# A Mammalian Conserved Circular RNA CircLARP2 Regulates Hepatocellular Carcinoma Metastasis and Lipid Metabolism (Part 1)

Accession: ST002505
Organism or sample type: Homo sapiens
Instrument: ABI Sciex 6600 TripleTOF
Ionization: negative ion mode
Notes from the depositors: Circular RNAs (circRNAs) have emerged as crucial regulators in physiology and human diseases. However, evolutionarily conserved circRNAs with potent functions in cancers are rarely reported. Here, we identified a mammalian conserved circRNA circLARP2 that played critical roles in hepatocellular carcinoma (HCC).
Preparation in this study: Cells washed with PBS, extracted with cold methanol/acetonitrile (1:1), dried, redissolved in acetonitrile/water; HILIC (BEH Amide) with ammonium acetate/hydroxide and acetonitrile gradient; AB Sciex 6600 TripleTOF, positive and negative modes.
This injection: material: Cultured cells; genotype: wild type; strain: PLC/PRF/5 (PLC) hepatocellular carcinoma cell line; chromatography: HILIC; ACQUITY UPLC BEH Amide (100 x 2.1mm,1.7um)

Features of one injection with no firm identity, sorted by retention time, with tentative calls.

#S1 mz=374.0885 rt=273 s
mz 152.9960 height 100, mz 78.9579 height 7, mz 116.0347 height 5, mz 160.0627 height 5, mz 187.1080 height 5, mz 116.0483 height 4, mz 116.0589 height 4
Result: Fragments with one fitting formula: 116.0347 C4H6NO3-. Formula: undetermined. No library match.

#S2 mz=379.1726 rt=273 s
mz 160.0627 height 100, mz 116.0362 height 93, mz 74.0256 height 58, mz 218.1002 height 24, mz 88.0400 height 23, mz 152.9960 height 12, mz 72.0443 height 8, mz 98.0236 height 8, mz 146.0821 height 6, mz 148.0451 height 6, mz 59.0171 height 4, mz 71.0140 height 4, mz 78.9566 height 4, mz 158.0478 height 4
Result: Fragments with one fitting formula: 146.0821 C6H12NO3-, 88.0400 C3H6NO2-, 74.0256 C2H4NO2-, 72.0443 C3H6NO-. Often a marker: 74.0256 (glycinate); isomers are possible. Formula: undetermined. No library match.

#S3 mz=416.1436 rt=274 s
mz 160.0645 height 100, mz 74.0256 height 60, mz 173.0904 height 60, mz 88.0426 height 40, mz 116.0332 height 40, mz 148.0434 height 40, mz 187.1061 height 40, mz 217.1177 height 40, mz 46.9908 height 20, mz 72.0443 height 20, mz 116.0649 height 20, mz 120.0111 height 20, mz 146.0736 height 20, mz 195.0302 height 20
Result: Fragments with one fitting formula: 74.0256 C2H4NO2-, 72.0443 C3H6NO-. Often a marker: 74.0256 (glycinate); isomers are possible. Formula: undetermined. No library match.

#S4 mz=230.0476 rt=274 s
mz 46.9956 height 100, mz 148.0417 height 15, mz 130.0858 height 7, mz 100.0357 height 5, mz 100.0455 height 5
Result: Ranked ion formulas (unconfirmed): C9H12NO4S- (score 0.43, explains 57%). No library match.

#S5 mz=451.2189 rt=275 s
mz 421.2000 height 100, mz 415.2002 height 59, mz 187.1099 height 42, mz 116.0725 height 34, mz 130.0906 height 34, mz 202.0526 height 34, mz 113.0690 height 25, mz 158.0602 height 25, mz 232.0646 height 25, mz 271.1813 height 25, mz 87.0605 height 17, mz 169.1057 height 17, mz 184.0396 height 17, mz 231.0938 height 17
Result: Fragments with one fitting formula: 116.0725 C5H10NO2-. Formula: undetermined. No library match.

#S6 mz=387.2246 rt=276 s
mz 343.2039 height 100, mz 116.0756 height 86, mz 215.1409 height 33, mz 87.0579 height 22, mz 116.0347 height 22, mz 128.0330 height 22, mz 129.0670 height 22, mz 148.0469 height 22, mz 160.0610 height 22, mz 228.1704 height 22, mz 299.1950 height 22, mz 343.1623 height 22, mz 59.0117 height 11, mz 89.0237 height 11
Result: Tentative composition C17H31N4O6-.

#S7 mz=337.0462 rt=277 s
mz 111.0210 height 100, mz 148.0468 height 22, mz 46.9975 height 20, mz 41.9971 height 8, mz 48.9930 height 6 annotation HO3-, mz 78.9579 height 6 annotation O3P-, mz 110.9854 height 6 annotation CH4O4P-, mz 150.0419 height 6 annotation C4H8NO5-, mz 192.9869 height 6, mz 225.0166 height 6, mz 100.0371 height 4, mz 116.0316 height 4, mz 128.0425 height 4
Result: Tentative composition C10H14N2O9P-. This scan alone may not settle the call. Confidence 0.89.
Possible structures for C10H15N2O9P [M-H]- (probability): COC1C(O)C(COP(=O)(O)O)OC1n1ccc(=O)[nH]c1=O: 0.10 | something else: 0.90

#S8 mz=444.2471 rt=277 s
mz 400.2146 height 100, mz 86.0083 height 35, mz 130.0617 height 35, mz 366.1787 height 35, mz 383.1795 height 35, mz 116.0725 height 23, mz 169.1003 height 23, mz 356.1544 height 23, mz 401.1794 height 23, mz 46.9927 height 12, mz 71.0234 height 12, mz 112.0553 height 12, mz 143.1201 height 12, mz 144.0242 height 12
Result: Fragments with one fitting formula: 143.1201 C7H15N2O-, 116.0725 C5H10NO2-. Formula: undetermined. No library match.

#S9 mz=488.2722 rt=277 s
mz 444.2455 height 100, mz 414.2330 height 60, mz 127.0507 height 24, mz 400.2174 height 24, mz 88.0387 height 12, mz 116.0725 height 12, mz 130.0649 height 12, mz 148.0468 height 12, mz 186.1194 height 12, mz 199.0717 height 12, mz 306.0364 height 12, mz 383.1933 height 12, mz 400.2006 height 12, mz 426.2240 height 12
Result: Fragments with one fitting formula: 116.0725 C5H10NO2-. Formula: undetermined. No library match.

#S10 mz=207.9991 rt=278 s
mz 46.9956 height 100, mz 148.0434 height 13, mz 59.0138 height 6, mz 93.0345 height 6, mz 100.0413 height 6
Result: Formula: undetermined. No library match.

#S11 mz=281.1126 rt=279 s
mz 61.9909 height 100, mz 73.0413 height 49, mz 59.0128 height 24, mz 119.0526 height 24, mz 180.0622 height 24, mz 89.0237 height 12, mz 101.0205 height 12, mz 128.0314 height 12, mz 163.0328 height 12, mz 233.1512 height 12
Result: Fragments with one fitting formula: 89.0237 C3H5O3-, 73.0413 C2H5N2O-, 59.0128 C2H3O2-. Formula: undetermined. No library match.

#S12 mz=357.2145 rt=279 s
mz 116.0711 height 100 annotation C5H10NO2-, mz 143.1219 height 37, mz 357.2161 height 31 annotation precursor, mz 242.1862 height 27 annotation C12H24N3O2-, mz 150.0557 height 18 annotation C8H8NO2-, mz 169.0949 height 16, mz 87.0553 height 14 annotation C3H7N2O-, mz 152.0729 height 14, mz 252.1018 height 14 annotation C13H16O5-•, mz 296.0896 height 14, mz 313.2241 height 14 annotation C15H29N4O3-, mz 72.0121 height 11, mz 186.1234 height 11 annotation C8H16N3O2-, mz 89.0263 height 8
Result: Tentative composition C16H29N4O5-. Confidence 0.57.

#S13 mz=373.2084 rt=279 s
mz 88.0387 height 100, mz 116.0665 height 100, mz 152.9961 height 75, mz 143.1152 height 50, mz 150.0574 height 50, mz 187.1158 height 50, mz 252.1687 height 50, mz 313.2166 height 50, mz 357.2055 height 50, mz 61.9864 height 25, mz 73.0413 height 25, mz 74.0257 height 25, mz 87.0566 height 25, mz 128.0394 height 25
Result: Fragments with one fitting formula: 87.0566 C3H7N2O-, 74.0257 C2H4NO2-, 73.0413 C2H5N2O-. Often a marker: 74.0257 (glycinate); isomers are possible. Formula: undetermined. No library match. The spectrum may be mixed.

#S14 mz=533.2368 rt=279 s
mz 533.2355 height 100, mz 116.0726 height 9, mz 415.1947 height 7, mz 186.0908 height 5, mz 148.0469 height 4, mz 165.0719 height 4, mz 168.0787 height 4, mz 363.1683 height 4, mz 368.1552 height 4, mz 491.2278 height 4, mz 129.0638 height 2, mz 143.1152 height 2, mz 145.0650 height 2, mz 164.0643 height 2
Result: Precursor loses C2H2O to 491.2278. Fragments with one fitting formula: 116.0726 C5H10NO2-. Formula: undetermined. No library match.

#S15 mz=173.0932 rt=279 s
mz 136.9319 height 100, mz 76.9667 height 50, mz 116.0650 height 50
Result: Composition C7H13N2O3-; not identified further. Much of the strong signal is not assigned to this ion.

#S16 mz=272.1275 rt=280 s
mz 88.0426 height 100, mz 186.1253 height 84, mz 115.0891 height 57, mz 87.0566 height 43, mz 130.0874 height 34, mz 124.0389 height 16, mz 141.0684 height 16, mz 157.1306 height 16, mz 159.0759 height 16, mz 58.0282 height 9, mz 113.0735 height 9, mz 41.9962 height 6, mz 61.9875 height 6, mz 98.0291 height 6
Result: Tentative composition C11H18N3O5-. This scan alone may not settle the call.

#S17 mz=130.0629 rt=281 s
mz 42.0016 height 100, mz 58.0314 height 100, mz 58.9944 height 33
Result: Composition C4H8N3O2-; not identified further. This scan alone may not settle the call. Much of the strong signal is not assigned to this ion. The spectrum may be mixed.

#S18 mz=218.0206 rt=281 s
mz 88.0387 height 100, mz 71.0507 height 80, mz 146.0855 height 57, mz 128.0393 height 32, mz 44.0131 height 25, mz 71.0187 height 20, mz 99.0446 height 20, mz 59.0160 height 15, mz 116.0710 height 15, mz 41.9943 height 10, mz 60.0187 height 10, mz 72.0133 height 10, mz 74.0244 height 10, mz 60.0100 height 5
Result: Fragments with one fitting formula: 74.0244 C2H4NO2-. Formula: undetermined. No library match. The spectrum may be mixed.

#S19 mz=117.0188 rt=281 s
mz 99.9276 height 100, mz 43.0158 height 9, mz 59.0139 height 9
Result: Composition C4H5O4-; not identified further. Much of the strong signal is not assigned to this ion. The spectrum may be mixed.

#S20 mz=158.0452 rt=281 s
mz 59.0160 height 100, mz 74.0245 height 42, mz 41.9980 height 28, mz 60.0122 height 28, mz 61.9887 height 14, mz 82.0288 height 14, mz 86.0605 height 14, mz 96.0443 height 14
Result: Tentative composition C6H8NO4-. This ion alone may not settle the call. Much of the strong signal is not assigned to this ion.

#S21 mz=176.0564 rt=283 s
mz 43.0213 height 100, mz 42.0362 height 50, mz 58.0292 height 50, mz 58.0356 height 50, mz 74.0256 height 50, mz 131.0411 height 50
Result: Tentative composition C6H10NO5-. This scan alone may not settle the call. Much of the strong signal is not assigned to this ion.

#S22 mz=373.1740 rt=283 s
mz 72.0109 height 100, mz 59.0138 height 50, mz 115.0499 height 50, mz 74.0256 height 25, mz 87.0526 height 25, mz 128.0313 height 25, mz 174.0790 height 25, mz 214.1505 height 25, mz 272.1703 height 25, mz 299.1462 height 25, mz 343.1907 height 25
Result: Fragments with one fitting formula: 74.0256 C2H4NO2-, 59.0138 C2H3O2-. Often a marker: 74.0256 (glycinate); isomers are possible. Formula: undetermined. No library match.

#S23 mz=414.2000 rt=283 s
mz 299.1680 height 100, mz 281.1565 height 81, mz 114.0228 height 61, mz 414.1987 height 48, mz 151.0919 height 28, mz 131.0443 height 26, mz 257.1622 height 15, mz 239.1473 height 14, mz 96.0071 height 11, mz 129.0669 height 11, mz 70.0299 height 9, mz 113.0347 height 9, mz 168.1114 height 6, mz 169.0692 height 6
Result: Fragments with one fitting formula: 113.0347 C4H5N2O2-, 70.0299 C3H4NO-. Formula: undetermined. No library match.

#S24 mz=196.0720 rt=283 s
mz 110.0725 height 100 annotation C5H8N3-, mz 93.0454 height 50 annotation C5H5N2-, mz 119.0234 height 50, mz 130.0858 height 50
Result: Tentatively N-Acetylhistidine, CC(=O)NC(Cc1cnc[nH]1)C(=O)O or a related isomer (C8H11N3O3, [M-H]-). Confidence 0.52.
Possible structures for C8H11N3O3 [M-H]- (probability): N-Acetylhistidine, CC(=O)NC(Cc1cnc[nH]1)C(=O)O: 0.48 | something else: 0.52

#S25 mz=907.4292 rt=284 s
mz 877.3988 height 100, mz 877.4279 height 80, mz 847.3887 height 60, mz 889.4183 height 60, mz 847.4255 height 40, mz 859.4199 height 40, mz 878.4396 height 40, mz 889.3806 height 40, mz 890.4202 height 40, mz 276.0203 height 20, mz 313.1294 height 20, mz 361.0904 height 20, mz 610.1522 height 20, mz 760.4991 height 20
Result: Precursor loses H2O to 889.4183, CH4S to 859.4199. Formula: undetermined. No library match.

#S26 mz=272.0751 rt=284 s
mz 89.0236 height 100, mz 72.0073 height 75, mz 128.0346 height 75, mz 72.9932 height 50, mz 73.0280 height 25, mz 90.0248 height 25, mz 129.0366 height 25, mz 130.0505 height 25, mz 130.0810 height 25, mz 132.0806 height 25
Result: Fragments with one fitting formula: 130.0505 C5H8NO3-, 89.0236 C3H5O3-, 72.9932 C2HO3-. Often a marker: 89.0236 (lactate); isomers are possible. Formula: undetermined. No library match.

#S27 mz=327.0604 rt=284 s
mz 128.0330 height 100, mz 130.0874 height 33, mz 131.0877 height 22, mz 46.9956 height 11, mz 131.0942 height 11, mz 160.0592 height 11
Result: Ranked ion formulas (unconfirmed): C12H15N4O3S2- (score 0.13, explains 100%). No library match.

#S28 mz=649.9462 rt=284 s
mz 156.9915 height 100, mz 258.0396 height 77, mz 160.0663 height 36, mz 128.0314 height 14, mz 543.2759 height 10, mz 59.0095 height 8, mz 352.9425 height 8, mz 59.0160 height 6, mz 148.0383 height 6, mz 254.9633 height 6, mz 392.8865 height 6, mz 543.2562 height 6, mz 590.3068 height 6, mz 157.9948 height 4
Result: Likely salt cluster ion: C14H15NO12F6Na3K2-. Confidence 0.68. The spectrum may be mixed.

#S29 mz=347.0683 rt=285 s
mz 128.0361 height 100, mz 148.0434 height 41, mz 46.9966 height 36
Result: Ranked ion formulas (unconfirmed): C11H15N4O7S- (score 0.17, explains 100%). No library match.
